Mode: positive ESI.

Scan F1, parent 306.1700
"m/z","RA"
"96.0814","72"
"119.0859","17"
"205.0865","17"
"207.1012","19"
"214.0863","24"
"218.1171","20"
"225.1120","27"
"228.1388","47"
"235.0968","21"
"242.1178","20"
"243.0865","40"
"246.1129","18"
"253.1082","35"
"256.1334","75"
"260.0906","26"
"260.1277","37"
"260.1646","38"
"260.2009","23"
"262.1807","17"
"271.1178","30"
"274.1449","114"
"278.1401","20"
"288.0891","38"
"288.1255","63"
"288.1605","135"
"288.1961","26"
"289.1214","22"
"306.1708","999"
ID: Ion C17H24NO4+, likely [M+H]+ of C17H23NO4; structure open. Confidence 0.85. RT 3.7 min.
Peak assignments: 96.0814 = C6H10N+; 119.0859 = C9H11+; 205.0865 = C12H13O3+; 225.1120 = C12H17O4+ loss of C5H7N; 228.1388 = C15H18NO+ loss of C2H6O3; 235.0968 = C13H15O4+ loss of C4H9N; 242.1178 = C15H16NO2+ loss of C2H8O2; 246.1129 = C14H16NO3+ loss of C3H8O; 256.1334 = C16H18NO2+ loss of CH6O2; 260.1646 = C16H22NO2+ loss of CH2O2; 262.1807 = C16H24NO2+ loss of CO2; 274.1449 = C16H20NO3+ loss of CH4O; 278.1401 = C15H20NO4+ loss of C2H4; 288.1605 = C17H22NO3+ loss of H2O; 306.1708 = C17H24NO4+ (precursor)

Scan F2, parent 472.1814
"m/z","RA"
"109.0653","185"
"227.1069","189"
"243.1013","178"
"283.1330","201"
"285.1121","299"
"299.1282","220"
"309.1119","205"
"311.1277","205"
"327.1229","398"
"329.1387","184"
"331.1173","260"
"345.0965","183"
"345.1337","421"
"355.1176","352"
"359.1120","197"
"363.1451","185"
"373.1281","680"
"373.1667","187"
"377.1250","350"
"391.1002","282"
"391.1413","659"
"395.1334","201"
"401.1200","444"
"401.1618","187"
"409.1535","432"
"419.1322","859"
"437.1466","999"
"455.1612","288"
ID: Ion C21H30NO11+, likely [M+NH4]+ of C21H26O11; structure open. RT 3.7 min.

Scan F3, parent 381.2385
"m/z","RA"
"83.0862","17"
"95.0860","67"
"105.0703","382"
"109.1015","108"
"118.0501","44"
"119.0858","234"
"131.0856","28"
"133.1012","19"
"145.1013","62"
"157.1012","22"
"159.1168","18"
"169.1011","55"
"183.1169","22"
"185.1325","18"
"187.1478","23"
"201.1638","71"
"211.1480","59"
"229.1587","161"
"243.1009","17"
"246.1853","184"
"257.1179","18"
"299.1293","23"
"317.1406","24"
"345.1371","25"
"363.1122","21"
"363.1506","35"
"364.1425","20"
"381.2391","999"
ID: Tentative composition C20H33N2O5+. This ion alone may not settle the call. Confidence 0.68. RT 3.8 min.
Peak assignments: 83.0862 = C6H11+; 95.0860 = C7H11+; 105.0703 = C8H9+; 109.1015 = C8H13+; 118.0501 = C4H8NO3+; 119.0858 = C9H11+; 131.0856 = C10H11+; 133.1012 = C10H13+; 157.1012 = C12H13+; 159.1168 = C12H15+; 169.1011 = C13H13+; 183.1169 = C14H15+; 185.1325 = C14H17+; 187.1478 = C14H19+; 201.1638 = C15H21+; 229.1587 = C16H21O+; 246.1853 = C16H24NO+; 381.2391 = C20H33N2O5+ (precursor)

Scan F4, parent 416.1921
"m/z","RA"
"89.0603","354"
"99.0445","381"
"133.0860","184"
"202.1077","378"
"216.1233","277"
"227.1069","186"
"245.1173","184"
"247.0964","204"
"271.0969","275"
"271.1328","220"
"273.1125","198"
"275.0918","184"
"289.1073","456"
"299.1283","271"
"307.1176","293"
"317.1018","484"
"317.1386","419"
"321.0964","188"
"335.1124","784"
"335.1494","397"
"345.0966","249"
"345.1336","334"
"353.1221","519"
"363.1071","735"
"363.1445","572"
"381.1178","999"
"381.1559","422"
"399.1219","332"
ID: Ion formula C19H30NO9+; adduct and structure open. Confidence 0.99. RT 3.8 min.
Peak assignments: 89.0603 = C4H9O2+; 99.0445 = C5H7O2+; 133.0860 = C6H13O3+; 202.1077 = C9H16NO4+; 216.1233 = C10H18NO4+; 227.1069 = C15H15O2+; 271.0969 = C16H15O4+; 273.1125 = C16H17O4+; 289.1073 = C16H17O5+; 299.1283 = C18H19O4+; 307.1176 = C16H19O6+; 317.1386 = C18H21O5+ loss of CH9NO4; 335.1494 = C18H23O6+ loss of CH7NO3; 345.1336 = C19H21O6+ loss of H9NO3; 363.1445 = C19H23O7+ loss of 2 H2O + NH3; 381.1559 = C19H25O8+ loss of H2O + NH3

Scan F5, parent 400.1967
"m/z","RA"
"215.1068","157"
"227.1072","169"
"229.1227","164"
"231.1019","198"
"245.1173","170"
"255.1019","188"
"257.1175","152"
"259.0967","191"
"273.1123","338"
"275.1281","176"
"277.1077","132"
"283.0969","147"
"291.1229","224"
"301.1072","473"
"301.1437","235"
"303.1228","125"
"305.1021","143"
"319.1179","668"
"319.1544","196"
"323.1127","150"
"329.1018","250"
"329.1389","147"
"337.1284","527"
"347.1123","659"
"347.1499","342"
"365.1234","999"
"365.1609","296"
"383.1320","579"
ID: Ion C19H30NO8+, likely [M+NH4]+ of C19H26O8; structure open. Confidence 0.94. RT 3.9 min.
Peak assignments: 215.1068 = C14H15O2+; 255.1019 = C16H15O3+; 257.1175 = C16H17O3+; 273.1123 = C16H17O4+; 275.1281 = C16H19O4+; 283.0969 = C17H15O4+; 291.1229 = C16H19O5+; 301.1072 = C17H17O5+ loss of C2H13NO3; 301.1437 = C18H21O4+ loss of CH9NO4; 303.1228 = C17H19O5+ loss of C2H11NO3; 305.1021 = C16H17O6+ loss of C3H13NO2; 319.1179 = C17H19O6+ loss of C2H11NO2; 319.1544 = C18H23O5+ loss of CH7NO3; 323.1127 = C16H19O7+ loss of C3H11NO; 329.1389 = C19H21O5+ loss of H9NO3; 337.1284 = C17H21O7+ loss of C2H9NO; 347.1499 = C19H23O6+ loss of 2 H2O + NH3; 365.1609 = C19H25O7+ loss of H2O + NH3

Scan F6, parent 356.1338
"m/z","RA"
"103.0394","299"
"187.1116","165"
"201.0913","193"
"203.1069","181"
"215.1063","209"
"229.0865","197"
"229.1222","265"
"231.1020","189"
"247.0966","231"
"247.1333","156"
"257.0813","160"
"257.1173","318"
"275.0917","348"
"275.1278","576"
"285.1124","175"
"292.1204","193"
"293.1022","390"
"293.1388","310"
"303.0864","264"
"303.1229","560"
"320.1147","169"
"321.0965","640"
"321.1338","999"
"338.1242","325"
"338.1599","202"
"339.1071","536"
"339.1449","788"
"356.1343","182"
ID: Ion formula C16H22NO8+; adduct and structure open. RT 3.9 min.

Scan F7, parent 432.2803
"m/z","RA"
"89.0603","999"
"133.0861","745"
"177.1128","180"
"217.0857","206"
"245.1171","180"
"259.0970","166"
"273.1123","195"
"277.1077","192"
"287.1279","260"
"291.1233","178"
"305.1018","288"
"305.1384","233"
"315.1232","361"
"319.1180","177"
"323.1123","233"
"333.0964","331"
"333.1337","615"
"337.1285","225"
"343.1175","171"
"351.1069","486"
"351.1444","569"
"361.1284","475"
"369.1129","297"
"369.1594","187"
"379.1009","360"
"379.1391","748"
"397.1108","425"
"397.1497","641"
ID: Tentative composition C18H42NO10+. This scan alone may not settle the call. Some main peaks are unassigned, so the spectrum may be mixed. RT 3.9 min.

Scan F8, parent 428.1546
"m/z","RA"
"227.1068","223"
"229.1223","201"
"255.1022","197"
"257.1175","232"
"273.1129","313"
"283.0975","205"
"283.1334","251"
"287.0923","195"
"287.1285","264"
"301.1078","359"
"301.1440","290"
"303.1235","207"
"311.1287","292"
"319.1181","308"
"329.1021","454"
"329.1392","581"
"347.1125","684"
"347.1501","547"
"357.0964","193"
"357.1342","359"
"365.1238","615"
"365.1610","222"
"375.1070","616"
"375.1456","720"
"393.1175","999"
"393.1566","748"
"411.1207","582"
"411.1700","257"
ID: Ion C19H26NO10+, likely [M+NH4]+ of C19H22O10; structure open. RT 3.9 min.

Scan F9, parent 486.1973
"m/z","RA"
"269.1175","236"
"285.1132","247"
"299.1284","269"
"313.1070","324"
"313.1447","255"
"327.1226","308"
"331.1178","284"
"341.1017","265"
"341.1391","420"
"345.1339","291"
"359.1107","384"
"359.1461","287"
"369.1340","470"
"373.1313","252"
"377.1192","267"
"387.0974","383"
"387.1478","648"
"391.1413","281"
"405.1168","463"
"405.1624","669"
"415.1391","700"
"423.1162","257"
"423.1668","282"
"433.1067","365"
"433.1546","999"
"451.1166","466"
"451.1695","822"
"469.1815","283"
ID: Ion C22H32NO11+, likely [M+NH4]+ of C22H28O11; structure open. RT 4.0 min.

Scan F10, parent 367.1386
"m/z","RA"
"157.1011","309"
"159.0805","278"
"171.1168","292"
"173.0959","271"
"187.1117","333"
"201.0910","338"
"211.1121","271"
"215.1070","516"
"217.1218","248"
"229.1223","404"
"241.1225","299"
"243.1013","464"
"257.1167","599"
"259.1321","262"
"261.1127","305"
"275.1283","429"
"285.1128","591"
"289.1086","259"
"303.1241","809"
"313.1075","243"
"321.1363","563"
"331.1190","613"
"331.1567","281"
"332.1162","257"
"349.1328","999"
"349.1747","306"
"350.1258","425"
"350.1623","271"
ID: Precursor loses 2 H2O to 331.1190, 3 H2O to 313.1075, CH2O2 + H2O to 303.1241. Fragments with one fitting formula: 159.0805 C11H11O+. No confident formula. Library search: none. RT 4.0 min.

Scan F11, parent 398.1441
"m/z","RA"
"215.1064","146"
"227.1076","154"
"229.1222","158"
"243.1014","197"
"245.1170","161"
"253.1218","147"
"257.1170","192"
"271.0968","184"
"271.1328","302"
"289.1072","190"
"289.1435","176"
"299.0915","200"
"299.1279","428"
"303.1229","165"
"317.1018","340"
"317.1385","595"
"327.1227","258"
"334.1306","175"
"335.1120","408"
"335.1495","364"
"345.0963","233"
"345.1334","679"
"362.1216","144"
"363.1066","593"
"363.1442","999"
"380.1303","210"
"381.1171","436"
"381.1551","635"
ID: Ion formula C18H24NO9+; adduct and structure open. RT 4.0 min.

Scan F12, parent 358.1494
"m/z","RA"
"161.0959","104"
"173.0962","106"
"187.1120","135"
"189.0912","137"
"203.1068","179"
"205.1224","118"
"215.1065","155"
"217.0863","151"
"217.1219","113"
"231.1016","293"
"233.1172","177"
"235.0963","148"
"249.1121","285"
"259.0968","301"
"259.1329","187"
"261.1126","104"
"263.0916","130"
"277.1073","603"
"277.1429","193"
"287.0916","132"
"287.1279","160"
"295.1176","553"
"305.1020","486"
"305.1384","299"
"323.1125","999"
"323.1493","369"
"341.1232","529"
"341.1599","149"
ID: Ion C16H24NO8+, likely [M+NH4]+ of C16H20O8; structure open. Confidence 0.97. RT 4.1 min.
Peak assignments: 161.0959 = C11H13O+; 173.0962 = C12H13O+; 187.1120 = C13H15O+; 189.0912 = C12H13O2+; 203.1068 = C13H15O2+; 205.1224 = C13H17O2+; 215.1065 = C14H15O2+; 217.0863 = C13H13O3+; 231.1016 = C14H15O3+; 233.1172 = C14H17O3+; 235.0963 = C13H15O4+; 249.1121 = C14H17O4+; 259.0968 = C15H15O4+ loss of CH9NO4; 261.1126 = C15H17O4+ loss of CH7NO4; 263.0916 = C14H15O5+ loss of C2H9NO3; 277.1073 = C15H17O5+ loss of CH7NO3; 287.0916 = C16H15O5+ loss of H9NO3; 295.1176 = C15H19O6+ loss of CH5NO2; 305.1020 = C16H17O6+ loss of 2 H2O + NH3; 341.1232 = C16H21O8+ loss of NH3

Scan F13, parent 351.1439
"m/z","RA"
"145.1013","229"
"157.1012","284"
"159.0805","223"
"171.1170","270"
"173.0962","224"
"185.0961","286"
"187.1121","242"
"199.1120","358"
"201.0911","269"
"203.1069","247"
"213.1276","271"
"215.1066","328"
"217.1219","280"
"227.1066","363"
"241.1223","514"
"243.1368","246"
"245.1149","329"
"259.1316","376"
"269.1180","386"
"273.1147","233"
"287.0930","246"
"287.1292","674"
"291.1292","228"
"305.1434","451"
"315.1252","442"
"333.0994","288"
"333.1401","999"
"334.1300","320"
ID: Precursor loses CH2O2 + H2O to 287.1292. Fragments with one fitting formula: 171.1170 C13H15+, 157.1012 C12H13+. No confident formula. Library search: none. RT 4.1 min.

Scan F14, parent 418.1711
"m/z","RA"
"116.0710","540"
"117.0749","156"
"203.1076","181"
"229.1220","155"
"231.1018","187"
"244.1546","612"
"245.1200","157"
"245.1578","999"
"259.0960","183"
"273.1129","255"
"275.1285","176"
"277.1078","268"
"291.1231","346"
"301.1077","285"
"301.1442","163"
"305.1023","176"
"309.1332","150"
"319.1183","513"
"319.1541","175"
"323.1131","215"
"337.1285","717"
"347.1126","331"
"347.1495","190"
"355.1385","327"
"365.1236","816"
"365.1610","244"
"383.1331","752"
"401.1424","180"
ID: Ion formula C18H28NO10+; adduct and structure open. Confidence 0.93. RT 4.1 min.
Peak assignments: 203.1076 = C13H15O2+; 244.1546 = C12H22NO4+; 273.1129 = C16H17O4+; 275.1285 = C16H19O4+; 277.1078 = C15H17O5+; 291.1231 = C16H19O5+; 301.1077 = C17H17O5+; 305.1023 = C16H17O6+; 319.1183 = C17H19O6+ loss of CH9NO4; 323.1131 = C16H19O7+ loss of C2H9NO3; 337.1285 = C17H21O7+ loss of CH7NO3; 347.1126 = C18H19O7+ loss of H9NO3; 365.1236 = C18H21O8+ loss of 2 H2O + NH3

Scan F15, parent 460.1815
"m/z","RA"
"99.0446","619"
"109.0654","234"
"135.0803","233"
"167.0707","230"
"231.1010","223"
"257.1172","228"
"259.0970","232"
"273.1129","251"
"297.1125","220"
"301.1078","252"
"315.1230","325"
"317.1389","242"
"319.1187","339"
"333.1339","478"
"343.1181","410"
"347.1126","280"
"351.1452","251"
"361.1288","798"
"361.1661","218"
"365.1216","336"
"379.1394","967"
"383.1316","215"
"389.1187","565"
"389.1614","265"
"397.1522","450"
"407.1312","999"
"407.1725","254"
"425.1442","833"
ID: Ion C20H30NO11+, likely [M+NH4]+ of C20H26O11; structure open. Confidence 0.94. RT 4.1 min.
Peak assignments: 99.0446 = C5H7O2+; 109.0654 = C7H9O+; 135.0803 = C9H11O+; 167.0707 = C9H11O3+; 297.1125 = C18H17O4+; 301.1078 = C17H17O5+; 315.1230 = C18H19O5+; 317.1389 = C18H21O5+; 319.1187 = C17H19O6+; 333.1339 = C18H21O6+; 343.1181 = C19H19O6+; 347.1126 = C18H19O7+; 351.1452 = C18H23O7+; 361.1288 = C19H21O7+ loss of CH9NO4; 379.1394 = C19H23O8+ loss of CH7NO3

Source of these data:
Source given for the study: environmental samples
MS platform: Q Exactive
Preparation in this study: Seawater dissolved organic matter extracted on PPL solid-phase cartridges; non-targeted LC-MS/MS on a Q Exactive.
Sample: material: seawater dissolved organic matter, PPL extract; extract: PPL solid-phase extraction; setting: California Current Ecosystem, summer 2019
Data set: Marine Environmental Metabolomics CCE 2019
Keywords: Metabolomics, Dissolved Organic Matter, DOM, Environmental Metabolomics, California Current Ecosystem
